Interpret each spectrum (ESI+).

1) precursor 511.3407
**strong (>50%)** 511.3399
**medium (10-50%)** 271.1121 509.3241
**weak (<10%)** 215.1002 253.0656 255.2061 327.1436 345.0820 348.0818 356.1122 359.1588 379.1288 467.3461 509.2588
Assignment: Tentative composition C30H48NaO5+. A better scan would help confirm this. Retention time: 335 s.

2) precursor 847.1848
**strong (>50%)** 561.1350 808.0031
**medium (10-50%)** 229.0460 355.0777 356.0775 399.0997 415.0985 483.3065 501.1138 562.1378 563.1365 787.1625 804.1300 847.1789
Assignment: Tentative composition C43H36NaO17+. Retention time: 340 s.
Peak formulas, by exact mass: 229.0460 C11H10NaO4+ | 355.0777 C17H16NaO7+ | 415.0985 C19H20NaO9+ | 787.1625 C41H32NaO15+ | 804.1300 C40H29NaO17+• | 847.1789 C43H36NaO17+ (precursor)
Structure candidates for C43H36O17 [M+Na]+, most likely first: 0.29 CC(=O)OC1C(COC(=O)C=Cc2ccc(O)cc2)OC(Oc2c(-c3ccc(O)cc3)oc3cc(O)cc(O)c3c2=O)C(OC(=O)C=Cc2ccc(O)cc2)C1OC(C)=O | 0.71 not listed

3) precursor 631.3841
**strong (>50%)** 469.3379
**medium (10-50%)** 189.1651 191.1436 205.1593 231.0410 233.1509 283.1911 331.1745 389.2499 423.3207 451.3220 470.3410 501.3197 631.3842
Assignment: Tentative composition C36H55O9+. Retention time: 343 s.

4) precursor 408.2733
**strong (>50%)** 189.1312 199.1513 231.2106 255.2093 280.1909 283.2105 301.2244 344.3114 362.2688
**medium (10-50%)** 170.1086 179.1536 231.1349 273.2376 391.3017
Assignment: Tentative composition C23H38NO5+. Much of the strong signal is not assigned to this ion. Retention time: 346 s.

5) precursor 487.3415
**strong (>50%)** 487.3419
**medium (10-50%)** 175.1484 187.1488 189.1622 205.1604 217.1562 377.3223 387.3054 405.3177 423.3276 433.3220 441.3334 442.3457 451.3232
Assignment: Ion formula C30H47O5+; adduct and structure open. Retention time: 351 s.

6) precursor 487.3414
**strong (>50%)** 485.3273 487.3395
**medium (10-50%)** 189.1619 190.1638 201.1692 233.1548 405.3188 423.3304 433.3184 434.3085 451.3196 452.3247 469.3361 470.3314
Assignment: C30H47O5+; most likely C30H46O5 as [M+H]+. No structure assigned. Retention time: 353 s.

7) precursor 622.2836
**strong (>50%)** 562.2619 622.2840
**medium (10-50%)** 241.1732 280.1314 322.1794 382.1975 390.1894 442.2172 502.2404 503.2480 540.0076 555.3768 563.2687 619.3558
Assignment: Tentative composition C29H45NNaO12+. A better scan would help confirm this. Retention time: 353 s.
Peak formulas, by exact mass: 280.1314 C16H19NNaO2+ | 322.1794 C21H24NO2+ | 382.1975 C21H29NNaO4+ | 502.2404 C25H37NNaO8+ | 562.2619 C27H41NNaO10+ | 563.2687 C27H42NNaO10+• | 622.2840 C29H45NNaO12+ (precursor)

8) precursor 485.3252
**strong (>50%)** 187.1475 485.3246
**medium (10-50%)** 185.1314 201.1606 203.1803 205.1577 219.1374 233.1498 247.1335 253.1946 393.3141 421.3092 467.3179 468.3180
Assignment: Ion formula C30H45O5+; adduct and structure open. Retention time: 356 s.

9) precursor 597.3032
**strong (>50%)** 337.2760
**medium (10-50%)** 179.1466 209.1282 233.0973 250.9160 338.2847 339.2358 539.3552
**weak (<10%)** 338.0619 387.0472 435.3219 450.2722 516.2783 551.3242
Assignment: Tentative composition C27H50O12P+. A better scan would help confirm this. Retention time: 358 s.

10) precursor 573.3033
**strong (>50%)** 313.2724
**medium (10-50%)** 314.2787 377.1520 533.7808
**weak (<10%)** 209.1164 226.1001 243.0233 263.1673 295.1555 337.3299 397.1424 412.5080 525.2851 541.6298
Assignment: A weak lead: LPI 16:0, C25H49O12P, [M+H]+. A better scan would help confirm this. Retention time: 377 s.
Peak formulas, by exact mass: 209.1164 C12H17O3+ | 313.2724 C19H37O3+

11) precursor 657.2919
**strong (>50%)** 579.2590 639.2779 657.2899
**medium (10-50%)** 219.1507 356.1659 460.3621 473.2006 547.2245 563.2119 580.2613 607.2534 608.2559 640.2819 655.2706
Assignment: Tentative composition C36H41N4O8+. Class: Tetrapyrroles and derivatives. Retention time: 377 s.
Peak formulas, by exact mass: 356.1659 C24H22NO2+ | 473.2006 C23H29N4O7+ | 547.2245 C34H31N2O5+ | 563.2119 C29H31N4O8+ | 579.2590 C34H35N4O5+ | 607.2534 C35H35N4O6+ | 639.2779 C36H39N4O7+ | 657.2899 C36H41N4O8+ (precursor)
Structure candidates for C36H40N4O8 [M+H]+, most likely first: 0.29 Cc1c2[nH]c(c1CCC(=O)O)C=c1[nH]c(c(CCC(=O)O)c1C)=Cc1[nH]c(c(CCC(=O)O)c1C)C=c1[nH]c(c(CCC(=O)O)c1C)=C2 | 0.04 C=CC1=C(C)C(=CC2=NC(=C3c4[nH]c(Cc5[nH]c(C=O)c(C=O)c5CC)c(C)c4C(O)C3C(=O)OC)C(CCC(=O)OC)C2C)NC1=O (in silico) | 0.03 C=CC1=C(C)C(=CC2=NC(=C3c4[nH]c(C(O)c5[nH]c(C=O)c(C)c5CC)c(C)c4C(=O)C3C(=O)OC)C(CCC(=O)OC)C2C)NC1=O (in silico) | 0.64 not listed

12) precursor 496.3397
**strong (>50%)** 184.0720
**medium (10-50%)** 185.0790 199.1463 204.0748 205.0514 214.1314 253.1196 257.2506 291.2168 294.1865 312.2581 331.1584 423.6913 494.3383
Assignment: Tentative composition C24H51NO7P+. Retention time: 385 s.

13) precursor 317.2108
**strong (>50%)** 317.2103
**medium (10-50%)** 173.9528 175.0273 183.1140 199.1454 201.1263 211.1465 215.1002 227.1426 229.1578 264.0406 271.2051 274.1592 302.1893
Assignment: C20H29O3+; most likely C20H28O3 as [M+H]+. No structure assigned. Retention time: 388 s.

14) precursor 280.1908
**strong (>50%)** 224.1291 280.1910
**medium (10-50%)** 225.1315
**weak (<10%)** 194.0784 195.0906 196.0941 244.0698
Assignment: Tentative composition C16H26NO3+. A better scan would help confirm this. Retention time: 388 s.

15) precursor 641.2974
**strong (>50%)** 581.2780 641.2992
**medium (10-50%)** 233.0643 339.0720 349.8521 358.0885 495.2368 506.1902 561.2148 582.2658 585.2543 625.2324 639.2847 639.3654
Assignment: Tentative composition C36H41N4O7+. A better scan would help confirm this. Retention time: 401 s.

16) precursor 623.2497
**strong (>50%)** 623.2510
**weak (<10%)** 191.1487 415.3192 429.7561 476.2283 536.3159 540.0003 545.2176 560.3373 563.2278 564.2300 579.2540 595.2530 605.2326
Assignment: Tentative composition C35H35N4O7+. Retention time: 405 s.

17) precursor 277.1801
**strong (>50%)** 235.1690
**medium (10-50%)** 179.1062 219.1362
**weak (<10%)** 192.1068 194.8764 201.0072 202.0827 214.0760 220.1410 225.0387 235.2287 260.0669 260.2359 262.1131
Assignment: C17H25O3+; most likely C17H24O3 as [M+H]+. No structure assigned. A better scan would help confirm this. Retention time: 408 s.
Peak formulas, by exact mass: 179.1062 C11H15O2+ | 235.1690 C15H23O2+
Structure candidates for C17H24O3 [M+H]+, most likely first: 0.10 (2,6-ditert-butyl-4-formylphenyl) acetate, CC(=O)Oc1c(C(C)(C)C)cc(C=O)cc1C(C)(C)C | 0.90 not listed

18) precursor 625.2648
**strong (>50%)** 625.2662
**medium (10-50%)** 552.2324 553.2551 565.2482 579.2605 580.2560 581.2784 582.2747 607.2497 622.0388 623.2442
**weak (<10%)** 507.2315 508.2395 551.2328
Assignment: Ion formula C35H37N4O7+; adduct and structure open. Retention time: 414 s.

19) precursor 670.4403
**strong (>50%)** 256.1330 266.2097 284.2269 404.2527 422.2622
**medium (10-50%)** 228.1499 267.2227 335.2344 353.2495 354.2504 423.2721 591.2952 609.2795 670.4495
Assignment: Tentative composition C33H60N5O9+. A better scan would help confirm this. Retention time: 421 s.
Peak formulas, by exact mass: 228.1499 C14H18N3+ | 256.1330 C16H18NO2+ | 266.2097 C14H26N4O+• | 335.2344 C22H29N3+• | 354.2504 C17H32N5O3+ | 404.2527 C22H34N3O4+
Structure candidates for C33H59N5O9 [M+H]+, most likely first: 0.24 Stephensiolide I, CCCCCCCCCCCC(=O)NC1C(=O)NC(CO)C(=O)NC(CO)C(=O)NC(C(C)C)C(=O)NC(C(C)CC)C(=O)OC1C | 0.76 not listed

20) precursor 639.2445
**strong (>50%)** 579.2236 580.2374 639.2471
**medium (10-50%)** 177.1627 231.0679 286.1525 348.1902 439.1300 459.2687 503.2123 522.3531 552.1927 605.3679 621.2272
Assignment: Tentative composition C35H35N4O8+. Retention time: 423 s.

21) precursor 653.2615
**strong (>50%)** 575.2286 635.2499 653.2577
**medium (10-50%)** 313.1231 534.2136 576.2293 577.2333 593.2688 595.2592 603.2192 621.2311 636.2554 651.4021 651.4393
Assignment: Ranked ion formulas (unconfirmed): C31H40F3N4O6S+, score 0.11; C30H39F2N4O10+, score 0.11. Losses from the precursor: H2O to 635.2499. Retention time: 428 s.

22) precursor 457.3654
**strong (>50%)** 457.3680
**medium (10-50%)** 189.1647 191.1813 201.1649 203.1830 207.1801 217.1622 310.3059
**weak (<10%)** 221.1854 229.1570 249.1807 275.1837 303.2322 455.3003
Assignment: Tentative composition C30H49O3+. A better scan would help confirm this. Retention time: 429 s.

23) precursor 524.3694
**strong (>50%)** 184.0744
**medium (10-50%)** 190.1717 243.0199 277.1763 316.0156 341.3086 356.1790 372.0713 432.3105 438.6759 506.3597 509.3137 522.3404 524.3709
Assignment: Ion formula C26H55NO7P+; adduct and structure open. Retention time: 430 s.

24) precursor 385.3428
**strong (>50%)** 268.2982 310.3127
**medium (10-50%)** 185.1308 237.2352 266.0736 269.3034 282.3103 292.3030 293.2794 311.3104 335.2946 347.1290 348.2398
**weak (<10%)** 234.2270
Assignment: Tentative composition C22H45N2O3+. A better scan would help confirm this. Retention time: 435 s.

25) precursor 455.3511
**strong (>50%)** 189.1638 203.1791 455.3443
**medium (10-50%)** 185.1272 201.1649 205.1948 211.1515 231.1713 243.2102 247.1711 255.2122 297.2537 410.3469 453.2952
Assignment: Ion formula C30H47O3+; adduct and structure open. Retention time: 437 s.

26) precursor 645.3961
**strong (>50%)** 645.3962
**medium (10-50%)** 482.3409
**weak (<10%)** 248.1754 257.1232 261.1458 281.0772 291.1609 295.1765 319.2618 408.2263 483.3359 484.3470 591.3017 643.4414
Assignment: Tentative composition C35H58NaO9+. A better scan would help confirm this. Retention time: 441 s.

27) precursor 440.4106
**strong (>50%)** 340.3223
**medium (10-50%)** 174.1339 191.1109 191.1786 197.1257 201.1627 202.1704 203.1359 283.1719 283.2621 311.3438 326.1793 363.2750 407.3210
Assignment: Tentative composition C27H54NO3+. A better scan would help confirm this. Retention time: 444 s.
Peak formulas, by exact mass: 191.1786 C14H23+ | 201.1627 C15H21+ | 283.2621 C18H35O2+ | 340.3223 C21H42NO2+

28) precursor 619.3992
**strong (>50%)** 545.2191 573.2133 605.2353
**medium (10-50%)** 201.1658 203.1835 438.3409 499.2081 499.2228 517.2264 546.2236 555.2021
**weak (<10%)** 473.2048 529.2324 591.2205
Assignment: Ion formula C39H55O6+; adduct and structure open. A better scan would help confirm this. Much of the strong signal is not assigned to this ion. Retention time: 447 s.

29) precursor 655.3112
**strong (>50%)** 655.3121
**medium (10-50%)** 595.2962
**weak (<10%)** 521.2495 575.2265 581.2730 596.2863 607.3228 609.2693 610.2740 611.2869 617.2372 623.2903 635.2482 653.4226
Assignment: Tentative composition C37H43N4O7+. A better scan would help confirm this. Retention time: 448 s.

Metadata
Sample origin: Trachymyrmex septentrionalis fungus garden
Acquired on: maXis
Extract: dichloromethane/methanol
Material: fungus garden
Method: C18 reversed phase, ESI, maXis Q-TOF
Title: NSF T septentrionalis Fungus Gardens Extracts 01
